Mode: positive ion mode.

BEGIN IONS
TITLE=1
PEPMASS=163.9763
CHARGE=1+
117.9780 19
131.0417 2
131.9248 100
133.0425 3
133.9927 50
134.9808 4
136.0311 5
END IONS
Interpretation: Reads as inorganic or metal-containing ion. A better scan would help confirm this. Estimated probability 0.75. Retention time: 1095 s.

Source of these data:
Organism or sample type: Homo sapiens
Mass spectrometer: LTQ Orbitrap Velos (Thermo Scientific)
Run details: material: maternal plasma
Dataset: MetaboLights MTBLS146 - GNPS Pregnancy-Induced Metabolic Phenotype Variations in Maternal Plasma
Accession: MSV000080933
